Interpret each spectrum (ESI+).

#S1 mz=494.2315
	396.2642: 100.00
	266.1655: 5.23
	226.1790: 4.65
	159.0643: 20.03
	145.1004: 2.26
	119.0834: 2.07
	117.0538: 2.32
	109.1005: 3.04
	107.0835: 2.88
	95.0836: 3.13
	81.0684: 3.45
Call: Tentative formulas, best first: C29H36NO4S+ (62% of fragment height). Small ions: 159.0643 C7H11O4+. It comes off at 8.9 min.

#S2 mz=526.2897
	526.2867: 27.69 <precursor>
	508.2786: 100.00 <C27H43NO6P+ (loss of H2O)>
	490.2612: 9.13
	428.3137: 14.32 <C27H42NO3+ (loss of H3PO4)>
	410.3031: 27.12
	392.2926: 8.27
	308.1237: 8.47 <C12H23NO6P+>
	299.1989: 9.89 <C20H27O2+>
	255.1732: 6.56 <C18H23O+>
	210.1476: 7.62 <C12H20NO2+>
	150.1268: 9.20 <C10H16N+>
	112.1114: 6.49 <C7H14N+>
	98.0959: 55.37 <C6H12N+>
	93.0694: 8.58 <C7H9+>
Call: Likely formula C27H44NO7P ([M+H]+, ion C27H45NO7P+). Estimated probability 0.73. It comes off at 8.9 min.

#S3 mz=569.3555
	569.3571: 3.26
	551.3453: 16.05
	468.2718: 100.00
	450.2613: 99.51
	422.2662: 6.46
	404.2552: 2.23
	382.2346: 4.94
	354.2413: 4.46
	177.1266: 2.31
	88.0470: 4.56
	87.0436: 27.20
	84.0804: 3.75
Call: Tentative formulas, best first: C33H49N2O6+ (91% of fragment height). Assuming C33H49N2O6+: main product ions: 551.3453 C33H47N2O5+, 468.2718 C28H38NO5+, 450.2613 C28H36NO4+, 422.2662 C27H36NO3+, 382.2346 C24H32NO3+, 354.2413 C23H32NO2+, 87.0436 C4H7O2+. Losses from the precursor: H2O to 551.3453. It comes off at 8.9 min.

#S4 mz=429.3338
	429.3348: 60.79 <precursor>
	411.3268: 100.00
	393.3153: 63.04
	269.1885: 29.86 <C19H25O+>
	147.1160: 31.40 <C11H15+>
	145.1003: 35.50 <C11H13+>
	133.1004: 34.86 <C10H13+>
	123.1161: 30.13 <C9H15+>
	121.1005: 35.23 <C9H13+>
	109.1005: 65.58 <C8H13+>
	107.0849: 44.34 <C8H11+>
	95.0850: 56.74 <C7H11+>
	83.0852: 42.36 <C6H11+>
	81.0695: 45.48 <C6H9+>
Call: Composition C28H45O3+; not identified further. Estimated probability 1.00. It comes off at 9.0 min.

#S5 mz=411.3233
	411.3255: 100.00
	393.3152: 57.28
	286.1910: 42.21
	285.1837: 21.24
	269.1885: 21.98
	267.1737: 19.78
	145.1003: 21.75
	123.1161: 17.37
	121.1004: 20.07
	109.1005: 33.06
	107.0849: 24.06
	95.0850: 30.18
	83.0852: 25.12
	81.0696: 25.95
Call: Small ions: 145.1003 C11H13+, 123.1161 C9H15+, 121.1004 C9H13+, 109.1005 C8H13+, 107.0849 C8H11+, 95.0850 C7H11+, 83.0852 C6H11+, 81.0696 C6H9+. It comes off at 9.0 min.

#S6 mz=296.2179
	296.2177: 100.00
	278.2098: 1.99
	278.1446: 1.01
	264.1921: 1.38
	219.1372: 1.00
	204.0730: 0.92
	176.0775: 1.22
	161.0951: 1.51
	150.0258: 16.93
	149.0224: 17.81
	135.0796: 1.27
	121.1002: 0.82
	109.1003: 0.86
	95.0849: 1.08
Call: Small ions: 95.0849 C7H11+. It comes off at 9.0 min.

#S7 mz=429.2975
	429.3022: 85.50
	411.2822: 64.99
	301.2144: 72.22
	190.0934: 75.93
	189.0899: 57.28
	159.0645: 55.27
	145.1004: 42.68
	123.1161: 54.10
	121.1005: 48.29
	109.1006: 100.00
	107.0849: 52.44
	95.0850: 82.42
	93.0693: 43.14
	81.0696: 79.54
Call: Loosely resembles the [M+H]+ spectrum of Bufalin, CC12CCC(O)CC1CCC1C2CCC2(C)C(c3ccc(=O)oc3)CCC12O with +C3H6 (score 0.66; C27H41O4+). Tentative formulas, best first: C27H41O4+ (88% of fragment height). Assuming C27H41O4+: main product ions: 301.2144 C20H29O2+, 189.0899 C12H13O2+, 159.0645 C7H11O4+, 145.1004 C11H13+, 123.1161 C9H15+, 121.1005 C9H13+, 109.1006 C8H13+, 107.0849 C8H11+, 95.0850 C7H11+, 93.0693 C7H9+, 81.0696 C6H9+. It comes off at 9.0 min.

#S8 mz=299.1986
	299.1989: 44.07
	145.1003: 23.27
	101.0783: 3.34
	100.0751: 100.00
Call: Tentative composition C20H27O2+. This spectrum alone may not be enough to confirm it. Some main peaks are unassigned, so the spectrum may be mixed. It comes off at 9.1 min.

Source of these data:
Source given for the study: environmental samples
MS platform: Q Exactive
Setting: BEAST 2018 mesocosm experiment
Bloom: 2
Material: sea spray aerosol
Time: time point A
Data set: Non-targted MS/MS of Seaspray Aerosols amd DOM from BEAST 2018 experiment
